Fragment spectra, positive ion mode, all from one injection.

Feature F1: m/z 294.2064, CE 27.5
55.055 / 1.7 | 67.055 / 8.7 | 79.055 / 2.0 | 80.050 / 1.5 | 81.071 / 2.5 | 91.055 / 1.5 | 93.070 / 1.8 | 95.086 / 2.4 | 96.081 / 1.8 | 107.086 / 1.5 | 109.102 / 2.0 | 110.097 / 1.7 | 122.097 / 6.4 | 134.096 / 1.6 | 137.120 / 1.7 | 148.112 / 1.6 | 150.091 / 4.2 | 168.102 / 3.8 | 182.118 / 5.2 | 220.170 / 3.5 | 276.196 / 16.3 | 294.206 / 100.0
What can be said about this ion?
Ion C17H28NO3+, likely [M+H]+ of C17H27NO3; structure open.
Fragment ions: 55.055: C4H7+; 67.055: C5H7+; 79.055: C6H7+; 80.050: C5H6N+; 81.071: C6H9+; 91.055: C7H7+; 93.070: C7H9+; 95.086: C7H11+; 96.081: C6H10N+; 107.086: C8H11+; 109.102: C8H13+; 110.097: C7H12N+; 122.097: C8H12N+; 134.096: C9H12N+; 148.112: C10H14N+; 150.091: C9H12NO+; 168.102: C9H14NO2+; 182.118: C10H16NO2+; 220.170: C14H22NO+ (C3H6O2 lost); 276.196: C17H26NO2+ (H2O lost); 294.206: precursor

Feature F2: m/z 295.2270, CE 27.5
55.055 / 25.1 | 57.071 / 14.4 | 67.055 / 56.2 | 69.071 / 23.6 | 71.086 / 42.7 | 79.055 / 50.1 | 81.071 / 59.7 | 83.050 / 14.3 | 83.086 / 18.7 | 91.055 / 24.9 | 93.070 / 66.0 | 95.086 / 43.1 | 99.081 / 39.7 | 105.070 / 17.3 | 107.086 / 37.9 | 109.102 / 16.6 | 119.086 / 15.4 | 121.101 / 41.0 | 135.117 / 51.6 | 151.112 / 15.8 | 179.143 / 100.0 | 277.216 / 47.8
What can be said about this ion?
A weak lead: FA 18:3;O, C18H30O3, [M+H]+.
Fragment ions: 55.055: C4H7+; 57.071: C4H9+; 67.055: C5H7+; 69.071: C5H9+; 71.086: C5H11+; 79.055: C6H7+; 81.071: C6H9+; 83.050: C5H7O+; 83.086: C6H11+; 91.055: C7H7+; 93.070: C7H9+; 95.086: C7H11+; 99.081: C6H11O+; 105.070: C8H9+; 107.086: C8H11+; 109.102: C8H13+; 119.086: C9H11+; 121.101: C9H13+; 135.117: C10H15+; 151.112: C10H15O+; 179.143: C12H19O+; 277.216: C18H29O2+ (H2O lost)

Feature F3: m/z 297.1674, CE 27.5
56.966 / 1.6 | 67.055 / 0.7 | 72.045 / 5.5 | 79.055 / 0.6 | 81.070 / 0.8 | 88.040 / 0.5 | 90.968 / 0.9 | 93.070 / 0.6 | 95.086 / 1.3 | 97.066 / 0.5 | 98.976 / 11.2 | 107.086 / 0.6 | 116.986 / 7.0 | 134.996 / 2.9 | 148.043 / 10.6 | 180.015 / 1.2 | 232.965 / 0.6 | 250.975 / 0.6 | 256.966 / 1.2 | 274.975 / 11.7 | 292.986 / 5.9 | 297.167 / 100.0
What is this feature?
Best ion formula, uncertain: C14H26NaO5+. This spectrum alone may not be enough to confirm it.

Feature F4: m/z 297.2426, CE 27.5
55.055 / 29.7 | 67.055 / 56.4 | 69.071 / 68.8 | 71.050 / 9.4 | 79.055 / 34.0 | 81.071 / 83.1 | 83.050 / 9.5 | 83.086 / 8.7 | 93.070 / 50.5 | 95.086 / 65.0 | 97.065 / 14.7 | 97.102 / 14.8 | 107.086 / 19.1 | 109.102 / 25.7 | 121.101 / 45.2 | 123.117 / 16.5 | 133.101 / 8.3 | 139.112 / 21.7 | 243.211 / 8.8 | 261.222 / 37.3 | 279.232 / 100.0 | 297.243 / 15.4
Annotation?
Likely the lipid FA 18:2;O (C18H32O3, [M+H]+).
Fragment ions: 55.055: C4H7+; 67.055: C5H7+; 69.071: C5H9+; 71.050: C4H7O+; 79.055: C6H7+; 81.071: C6H9+; 83.050: C5H7O+; 83.086: C6H11+; 93.070: C7H9+; 95.086: C7H11+; 97.065: C6H9O+; 97.102: C7H13+; 107.086: C8H11+; 109.102: C8H13+; 121.101: C9H13+; 123.117: C9H15+; 133.101: C10H13+; 139.112: C9H15O+; 243.211: C18H27+ (3 H2O lost); 261.222: C18H29O+ (2 H2O lost); 279.232: C18H31O2+ (H2O lost); 297.243: precursor

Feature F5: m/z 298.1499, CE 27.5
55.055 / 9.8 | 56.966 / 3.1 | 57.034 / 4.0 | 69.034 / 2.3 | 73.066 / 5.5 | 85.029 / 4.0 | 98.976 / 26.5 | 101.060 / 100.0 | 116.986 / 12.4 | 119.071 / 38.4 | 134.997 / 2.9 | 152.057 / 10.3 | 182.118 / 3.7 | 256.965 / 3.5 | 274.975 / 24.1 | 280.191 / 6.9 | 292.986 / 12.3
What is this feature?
Formula candidates: C11H24NO8+ 0.16. By mass alone: 119.071 C5H11O3+, 101.060 C5H9O2+.

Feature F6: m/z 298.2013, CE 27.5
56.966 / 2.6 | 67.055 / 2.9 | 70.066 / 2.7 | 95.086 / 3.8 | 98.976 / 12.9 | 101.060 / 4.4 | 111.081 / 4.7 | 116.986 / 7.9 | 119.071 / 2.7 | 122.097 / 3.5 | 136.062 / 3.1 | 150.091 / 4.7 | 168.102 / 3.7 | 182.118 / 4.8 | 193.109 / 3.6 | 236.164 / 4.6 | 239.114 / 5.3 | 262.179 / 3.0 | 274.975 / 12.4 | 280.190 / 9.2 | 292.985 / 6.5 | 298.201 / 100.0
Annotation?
Ion C16H28NO4+, likely [M+H]+ of C16H27NO4; structure open.
Fragment ions: 67.055: C5H7+; 70.066: C4H8N+; 95.086: C7H11+; 101.060: C5H9O2+; 111.081: C7H11O+; 119.071: C5H11O3+; 122.097: C8H12N+; 150.091: C9H12NO+; 168.102: C9H14NO2+; 182.118: C10H16NO2+; 236.164: C14H22NO2+ (C2H6O2 lost); 262.179: C16H24NO2+ (2 H2O lost); 280.190: C16H26NO3+ (H2O lost); 298.201: precursor

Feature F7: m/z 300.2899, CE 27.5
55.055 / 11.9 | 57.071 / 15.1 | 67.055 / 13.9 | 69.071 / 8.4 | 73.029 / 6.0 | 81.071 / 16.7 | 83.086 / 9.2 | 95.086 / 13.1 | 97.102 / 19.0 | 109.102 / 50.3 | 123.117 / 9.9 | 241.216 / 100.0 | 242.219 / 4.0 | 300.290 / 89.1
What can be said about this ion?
Ion C18H38NO2+, likely [M]+ of C18H38NO2; structure open.
Ranked candidates for C18H38NO2 [M]+: trimethyl(2-tridecanoyloxyethyl)azanium, CCCCCCCCCCCCC(=O)OCC[N+](C)(C)C (in silico): 0.20; none of these: 0.80
Fragment ions: 55.055: C4H7+; 57.071: C4H9+; 67.055: C5H7+; 69.071: C5H9+; 73.029: C3H5O2+; 81.071: C6H9+; 83.086: C6H11+; 95.086: C7H11+; 97.102: C7H13+; 109.102: C8H13+; 123.117: C9H15+; 241.216: C15H29O2+ (C3H9N lost); 300.290: precursor

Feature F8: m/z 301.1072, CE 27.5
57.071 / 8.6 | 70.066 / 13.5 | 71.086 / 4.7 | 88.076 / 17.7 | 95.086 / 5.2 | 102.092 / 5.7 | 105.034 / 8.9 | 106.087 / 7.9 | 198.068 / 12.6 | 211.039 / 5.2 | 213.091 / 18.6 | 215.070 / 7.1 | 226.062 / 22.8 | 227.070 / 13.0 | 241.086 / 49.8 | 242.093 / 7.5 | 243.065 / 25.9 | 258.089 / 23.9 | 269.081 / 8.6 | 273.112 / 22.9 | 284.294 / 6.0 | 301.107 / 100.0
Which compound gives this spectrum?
Mass differences fit CO to 273.112, CH4O to 269.081, C2H4O2 to 241.086. By mass alone: 106.087 C4H12NO2+, 102.092 C5H12NO+, 95.086 C7H11+, 88.076 C4H10NO+.

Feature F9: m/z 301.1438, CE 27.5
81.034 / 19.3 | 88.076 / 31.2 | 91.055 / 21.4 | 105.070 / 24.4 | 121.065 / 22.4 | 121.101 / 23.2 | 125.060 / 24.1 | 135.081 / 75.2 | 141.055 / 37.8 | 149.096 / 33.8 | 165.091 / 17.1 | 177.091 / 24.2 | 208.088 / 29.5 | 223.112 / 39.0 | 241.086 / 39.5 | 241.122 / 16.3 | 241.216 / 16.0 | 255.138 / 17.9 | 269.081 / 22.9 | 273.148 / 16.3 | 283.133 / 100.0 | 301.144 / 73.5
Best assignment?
Ion C18H21O4+, likely [M+H]+ of C18H20O4; structure open.
Fragment ions: 81.034: C5H5O+; 91.055: C7H7+; 105.070: C8H9+; 121.065: C8H9O+; 121.101: C9H13+; 125.060: C7H9O2+; 135.081: C9H11O+; 141.055: C7H9O3+; 149.096: C10H13O+; 165.091: C10H13O2+; 177.091: C11H13O2+; 208.088: C15H12O+•; 223.112: C16H15O+ (C2H6O3 lost); 241.086: C15H13O3+ (C3H8O lost); 241.122: C16H17O2+ (C2H4O2 lost); 255.138: C17H19O2+ (CH2O2 lost); 273.148: C17H21O3+ (CO lost); 283.133: C18H19O3+ (H2O lost); 301.144: precursor

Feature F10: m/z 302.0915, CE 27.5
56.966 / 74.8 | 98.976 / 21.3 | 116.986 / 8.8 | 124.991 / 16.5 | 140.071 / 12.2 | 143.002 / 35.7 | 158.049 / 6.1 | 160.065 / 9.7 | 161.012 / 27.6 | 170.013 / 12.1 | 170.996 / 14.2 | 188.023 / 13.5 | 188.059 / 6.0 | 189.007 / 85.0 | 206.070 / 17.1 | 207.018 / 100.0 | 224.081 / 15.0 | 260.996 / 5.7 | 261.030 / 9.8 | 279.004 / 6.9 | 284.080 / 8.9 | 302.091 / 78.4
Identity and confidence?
By mass alone: 140.071 C7H10NO2+.

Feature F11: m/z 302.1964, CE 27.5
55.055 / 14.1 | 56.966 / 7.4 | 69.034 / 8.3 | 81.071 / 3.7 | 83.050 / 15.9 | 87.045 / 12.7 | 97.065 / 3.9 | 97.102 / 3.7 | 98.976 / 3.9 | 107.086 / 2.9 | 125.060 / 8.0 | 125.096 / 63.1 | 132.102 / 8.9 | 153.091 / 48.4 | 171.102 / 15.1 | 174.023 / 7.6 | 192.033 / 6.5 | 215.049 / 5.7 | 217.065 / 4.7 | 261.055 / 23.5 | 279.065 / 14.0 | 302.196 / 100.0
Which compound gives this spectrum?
Ion C15H28NO5+, likely [M+H]+ of C15H27NO5; structure open.
Fragment ions: 55.055: C4H7+; 69.034: C4H5O+; 81.071: C6H9+; 83.050: C5H7O+; 87.045: C4H7O2+; 97.065: C6H9O+; 97.102: C7H13+; 107.086: C8H11+; 125.060: C7H9O2+; 125.096: C8H13O+; 132.102: C6H14NO2+; 153.091: C9H13O2+; 171.102: C9H15O3+; 302.196: precursor

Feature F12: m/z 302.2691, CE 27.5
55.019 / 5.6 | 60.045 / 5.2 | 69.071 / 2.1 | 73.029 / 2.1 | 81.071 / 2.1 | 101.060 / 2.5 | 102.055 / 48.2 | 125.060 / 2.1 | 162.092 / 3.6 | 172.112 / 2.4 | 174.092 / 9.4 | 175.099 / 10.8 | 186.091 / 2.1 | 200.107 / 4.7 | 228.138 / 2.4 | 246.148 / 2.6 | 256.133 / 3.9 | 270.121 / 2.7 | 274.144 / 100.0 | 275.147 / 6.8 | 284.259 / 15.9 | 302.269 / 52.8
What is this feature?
Ion C17H36NO3+, likely [M+H]+ of C17H35NO3; structure open.

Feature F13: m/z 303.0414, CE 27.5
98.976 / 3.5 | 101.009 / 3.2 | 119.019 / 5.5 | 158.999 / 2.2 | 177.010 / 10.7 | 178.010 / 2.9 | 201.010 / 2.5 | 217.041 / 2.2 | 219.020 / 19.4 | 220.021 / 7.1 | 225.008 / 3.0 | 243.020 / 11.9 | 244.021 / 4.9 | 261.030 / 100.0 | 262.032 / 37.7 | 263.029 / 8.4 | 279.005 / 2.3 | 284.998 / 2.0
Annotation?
Mass differences fit C2H2O to 261.030, C2H4O2 to 243.020.

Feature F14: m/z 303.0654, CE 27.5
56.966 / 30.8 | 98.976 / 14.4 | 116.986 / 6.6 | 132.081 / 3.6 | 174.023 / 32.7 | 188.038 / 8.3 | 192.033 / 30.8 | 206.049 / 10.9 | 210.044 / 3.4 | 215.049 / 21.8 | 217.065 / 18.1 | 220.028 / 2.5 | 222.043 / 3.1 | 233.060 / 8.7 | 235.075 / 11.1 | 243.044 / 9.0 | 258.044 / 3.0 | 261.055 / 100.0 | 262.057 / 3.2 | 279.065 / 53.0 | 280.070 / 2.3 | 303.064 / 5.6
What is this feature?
Likely calcium adduct ion: CaC13H15N2O4+.

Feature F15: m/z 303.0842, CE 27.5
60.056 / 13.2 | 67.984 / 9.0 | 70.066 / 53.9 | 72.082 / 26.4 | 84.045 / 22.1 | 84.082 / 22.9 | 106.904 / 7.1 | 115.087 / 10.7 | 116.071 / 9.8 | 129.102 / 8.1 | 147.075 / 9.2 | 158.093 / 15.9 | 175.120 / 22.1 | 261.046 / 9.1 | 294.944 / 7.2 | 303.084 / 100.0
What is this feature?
By mass alone: 129.102 C6H13N2O+, 116.071 C5H10NO2+, 115.087 C5H11N2O+.

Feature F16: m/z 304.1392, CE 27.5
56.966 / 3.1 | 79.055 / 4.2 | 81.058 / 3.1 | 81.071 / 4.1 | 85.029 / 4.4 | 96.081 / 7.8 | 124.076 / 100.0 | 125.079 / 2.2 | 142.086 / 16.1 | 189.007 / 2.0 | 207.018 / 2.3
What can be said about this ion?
Ion C13H22NO7+, likely [M+H]+ of C13H21NO7; structure open.
Fragment ions: 79.055: C6H7+; 81.071: C6H9+; 85.029: C4H5O2+; 96.081: C6H10N+; 124.076: C7H10NO+; 142.086: C7H12NO2+

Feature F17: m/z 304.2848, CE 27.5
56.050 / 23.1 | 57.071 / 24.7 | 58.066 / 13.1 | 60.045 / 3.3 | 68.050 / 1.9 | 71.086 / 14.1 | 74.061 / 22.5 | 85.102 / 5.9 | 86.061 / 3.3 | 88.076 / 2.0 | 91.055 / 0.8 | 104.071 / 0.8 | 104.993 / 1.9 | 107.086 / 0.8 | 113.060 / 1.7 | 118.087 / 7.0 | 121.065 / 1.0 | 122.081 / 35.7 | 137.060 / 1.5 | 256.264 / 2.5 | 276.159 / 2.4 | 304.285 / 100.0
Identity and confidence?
Tentatively N,N-bis(2-hydroxyethyl)tridecan-1-amine oxide, CCCCCCCCCCCCC[N+]([O-])(CCO)CCO or a related isomer (C17H37NO3, [M+H]+).
Ranked candidates for C17H37NO3 [M+H]+: N,N-bis(2-hydroxyethyl)tridecan-1-amine oxide, CCCCCCCCCCCCC[N+]([O-])(CCO)CCO: 0.50; CCCCCCCCCCCC(C)[N+]([O-])(CCO)CCO (in silico): 0.03; none of these: 0.47
Fragment ions: 56.050: C3H6N+; 57.071: C4H9+; 58.066: C3H8N+; 60.045: C2H6NO+; 68.050: C4H6N+; 71.086: C5H11+; 74.061: C3H8NO+; 85.102: C6H13+; 86.061: C4H8NO+; 88.076: C4H10NO+; 113.060: C6H9O2+; 118.087: C5H12NO2+; 122.081: C4H12NO3+; 256.264: C16H34NO+ (CH4O2 lost); 304.285: precursor

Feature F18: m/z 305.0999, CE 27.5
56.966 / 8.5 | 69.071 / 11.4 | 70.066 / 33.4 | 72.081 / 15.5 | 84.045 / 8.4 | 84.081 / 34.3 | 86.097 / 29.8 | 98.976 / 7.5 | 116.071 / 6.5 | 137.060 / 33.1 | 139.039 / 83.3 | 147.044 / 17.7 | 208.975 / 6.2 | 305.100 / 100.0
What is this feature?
By mass alone: 139.039 C7H7O3+, 116.071 C5H10NO2+, 86.097 C5H12N+, 84.045 C4H6NO+. Often a marker: 86.097 (leucine or isoleucine immonium); isomers are possible.

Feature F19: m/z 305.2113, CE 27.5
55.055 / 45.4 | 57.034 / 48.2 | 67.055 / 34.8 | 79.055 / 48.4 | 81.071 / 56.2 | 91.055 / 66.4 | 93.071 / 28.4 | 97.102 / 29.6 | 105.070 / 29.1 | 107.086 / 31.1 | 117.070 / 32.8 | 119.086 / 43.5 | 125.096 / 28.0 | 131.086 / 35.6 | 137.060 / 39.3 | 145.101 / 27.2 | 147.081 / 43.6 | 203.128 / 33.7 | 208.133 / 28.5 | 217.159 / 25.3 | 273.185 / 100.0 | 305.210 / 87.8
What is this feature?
Mass differences fit CH4O to 273.185. By mass alone: 145.101 C11H13+, 131.086 C10H11+, 125.096 C8H13O+, 119.086 C9H11+, 117.070 C9H9+, 107.086 C8H11+, 105.070 C8H9+, 97.102 C7H13+, 91.055 C7H7+. Often a marker: 91.055 (benzyl or tropylium); isomers are possible.

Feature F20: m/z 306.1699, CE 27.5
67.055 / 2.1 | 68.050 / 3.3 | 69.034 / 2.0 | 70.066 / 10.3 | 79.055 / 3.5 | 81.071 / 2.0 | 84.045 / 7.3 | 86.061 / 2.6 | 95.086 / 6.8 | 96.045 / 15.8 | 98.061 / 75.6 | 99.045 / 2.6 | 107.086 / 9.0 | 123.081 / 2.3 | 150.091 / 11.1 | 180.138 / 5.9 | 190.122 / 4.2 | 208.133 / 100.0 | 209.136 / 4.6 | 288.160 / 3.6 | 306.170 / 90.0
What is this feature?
Tentatively CC1=CC(C2OC3CCCN4C(=O)CCC4C3C2C)OC1=O (C17H23NO4, [M+H]+).
Ranked candidates for C17H23NO4 [M+H]+: CC1=CC(C2OC3CCCN4C(=O)CCC4C3C2C)OC1=O: 0.59; stemoninoamide, CCC1C2C(CCCN3C(=O)CCC23)OC12C=C(C)C(=O)O2: 0.07; CC1=CC(C2CCC3C4C(CCCN23)OC(=O)C4C)OC1=O: 0.03; none of these: 0.31
Fragment ions: 70.066: C4H8N+; 84.045: C4H6NO+; 95.086: C7H11+; 96.045: C5H6NO+; 98.061: C5H8NO+; 107.086: C8H11+; 150.091: C9H12NO+; 180.138: C11H18NO+; 190.122: C12H16NO+; 208.133: C12H18NO2+ (C5H6O2 lost); 306.170: precursor

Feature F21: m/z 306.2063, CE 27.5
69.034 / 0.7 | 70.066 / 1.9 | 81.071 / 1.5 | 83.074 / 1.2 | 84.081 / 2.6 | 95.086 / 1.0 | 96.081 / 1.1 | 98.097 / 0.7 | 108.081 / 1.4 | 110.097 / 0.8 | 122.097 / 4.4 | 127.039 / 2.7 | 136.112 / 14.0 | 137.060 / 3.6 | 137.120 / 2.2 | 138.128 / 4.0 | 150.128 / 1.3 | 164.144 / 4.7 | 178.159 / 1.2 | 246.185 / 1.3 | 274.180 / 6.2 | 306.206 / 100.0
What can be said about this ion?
Ion C18H28NO3+, likely [M+H]+ of C18H27NO3; structure open.
Fragment ions: 69.034: C4H5O+; 70.066: C4H8N+; 81.071: C6H9+; 84.081: C5H10N+; 95.086: C7H11+; 96.081: C6H10N+; 98.097: C6H12N+; 108.081: C7H10N+; 110.097: C7H12N+; 122.097: C8H12N+; 127.039: C6H7O3+; 136.112: C9H14N+; 137.060: C8H9O2+; 138.128: C9H16N+; 150.128: C10H16N+; 164.144: C11H18N+; 178.159: C12H20N+; 246.185: C16H24NO+ (C2H4O2 lost); 274.180: C17H24NO2+ (CH4O lost); 306.206: precursor

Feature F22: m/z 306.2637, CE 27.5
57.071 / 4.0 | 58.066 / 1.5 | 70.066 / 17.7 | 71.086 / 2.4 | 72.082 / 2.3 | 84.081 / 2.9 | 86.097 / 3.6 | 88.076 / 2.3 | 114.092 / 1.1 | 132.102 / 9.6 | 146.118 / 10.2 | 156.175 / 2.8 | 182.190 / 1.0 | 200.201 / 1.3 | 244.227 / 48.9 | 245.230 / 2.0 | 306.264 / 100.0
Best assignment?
Tentatively 2-[2-[2-(2-hydroxyethoxy)ethyl-octylamino]ethoxy]ethanol, CCCCCCCCN(CCOCCO)CCOCCO (C16H35NO4, [M+H]+).
Ranked candidates for C16H35NO4 [M+H]+: 2-[2-[2-(2-hydroxyethoxy)ethyl-octylamino]ethoxy]ethanol, CCCCCCCCN(CCOCCO)CCOCCO: 0.57; none of these: 0.43
Fragment ions: 57.071: C4H9+; 70.066: C4H8N+; 71.086: C5H11+; 72.082: C4H10N+; 84.081: C5H10N+; 86.097: C5H12N+; 88.076: C4H10NO+; 132.102: C6H14NO2+; 146.118: C7H16NO2+; 156.175: C10H22N+; 244.227: C14H30NO2+ (C2H6O2 lost); 306.264: precursor

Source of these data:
Organism listed for the study: Stemona japonica
Acquired on: Q Exactive
Study: Reference metabolome of Stemona japonica, several tissues, redundant spectra removed
